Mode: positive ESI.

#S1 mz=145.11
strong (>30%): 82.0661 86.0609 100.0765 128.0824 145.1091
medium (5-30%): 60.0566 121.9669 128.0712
By mass alone: 100.0765 C5H10NO+, 86.0609 C4H8NO+. Observed at 659 s.

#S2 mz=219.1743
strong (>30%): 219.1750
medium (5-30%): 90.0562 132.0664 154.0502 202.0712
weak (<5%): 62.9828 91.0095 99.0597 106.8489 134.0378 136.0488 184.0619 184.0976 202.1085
No annotation. Observed at 646 s.

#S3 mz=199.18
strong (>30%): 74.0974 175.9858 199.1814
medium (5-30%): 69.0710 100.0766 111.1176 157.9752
By mass alone: 111.1176 C8H15+, 100.0766 C5H10NO+, 74.0974 C4H12N+, 69.0710 C5H9+. Observed at 660 s.

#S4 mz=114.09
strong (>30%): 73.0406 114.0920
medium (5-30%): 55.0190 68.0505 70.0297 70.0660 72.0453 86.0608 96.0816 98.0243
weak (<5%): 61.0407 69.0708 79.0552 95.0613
By mass alone: 70.0660 C4H8N+, 68.0505 C4H6N+. Observed at 656 s.

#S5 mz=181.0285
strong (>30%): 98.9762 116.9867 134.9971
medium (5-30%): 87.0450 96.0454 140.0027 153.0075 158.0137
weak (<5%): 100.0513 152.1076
Probably not a sample metabolite as such: calcium adduct ion, CaC6H9N2O2+. Observed at 636 s.

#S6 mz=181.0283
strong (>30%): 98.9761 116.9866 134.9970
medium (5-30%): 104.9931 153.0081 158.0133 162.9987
Probably not a sample metabolite as such: calcium adduct ion, CaC6H9N2O2+. Observed at 657 s.

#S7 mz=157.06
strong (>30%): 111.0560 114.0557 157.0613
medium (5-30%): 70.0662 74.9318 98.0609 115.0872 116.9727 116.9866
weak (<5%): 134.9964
By mass alone: 114.0557 C5H8NO2+, 111.0560 C5H7N2O+, 98.0609 C5H8NO+, 70.0662 C4H8N+. Observed at 655 s.

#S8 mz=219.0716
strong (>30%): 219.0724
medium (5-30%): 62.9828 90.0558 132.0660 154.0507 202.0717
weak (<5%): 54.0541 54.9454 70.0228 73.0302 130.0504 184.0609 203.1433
By mass alone: 90.0558 C3H8NO2+. Observed at 649 s.

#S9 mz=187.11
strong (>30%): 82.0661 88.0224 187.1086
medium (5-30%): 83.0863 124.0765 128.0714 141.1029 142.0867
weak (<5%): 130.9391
By mass alone: 141.1029 C7H13N2O+, 128.0714 C6H10NO2+, 124.0765 C7H10NO+, 83.0863 C6H11+, 82.0661 C5H8N+. Observed at 644 s.

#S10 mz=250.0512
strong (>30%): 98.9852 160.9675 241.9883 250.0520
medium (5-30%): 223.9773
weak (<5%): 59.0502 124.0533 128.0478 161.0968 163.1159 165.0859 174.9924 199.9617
Reads as inorganic or metal-containing ion. Observed at 637 s.

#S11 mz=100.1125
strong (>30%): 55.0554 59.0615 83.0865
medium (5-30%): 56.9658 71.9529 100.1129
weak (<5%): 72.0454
By mass alone: 83.0865 C6H11+, 55.0554 C4H7+. Observed at 645 s.

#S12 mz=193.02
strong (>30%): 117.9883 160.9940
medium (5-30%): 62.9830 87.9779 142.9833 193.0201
Reads as inorganic or metal-containing ion. Observed at 636 s.

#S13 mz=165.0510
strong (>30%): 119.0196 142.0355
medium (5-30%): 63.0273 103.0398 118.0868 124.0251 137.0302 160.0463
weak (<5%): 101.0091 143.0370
Probably not a sample metabolite as such: magnesium adduct ion, MgC6H9N2O2+. Observed at 639 s.

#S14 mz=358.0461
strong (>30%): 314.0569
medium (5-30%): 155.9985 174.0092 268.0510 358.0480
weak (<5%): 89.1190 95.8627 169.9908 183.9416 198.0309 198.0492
No annotation. Observed at 659 s.

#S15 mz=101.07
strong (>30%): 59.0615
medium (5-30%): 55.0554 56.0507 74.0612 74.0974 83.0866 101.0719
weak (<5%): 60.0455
By mass alone: 59.0615 C2H7N2+. Observed at 653 s.

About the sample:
Source: Paenibacillus_sp
Acquired on: Q Exactive
Preparation in this study: Spent medium analysed by LC-MS/MS on a Q Exactive in positive mode.
Sample: treatment: bacterial isolate incubation in plant exudates; material: spent medium; strain: URHA0014; method: Q Exactive, positive mode, LC-MS/MS
Data set: Avena isolates exudates uptake
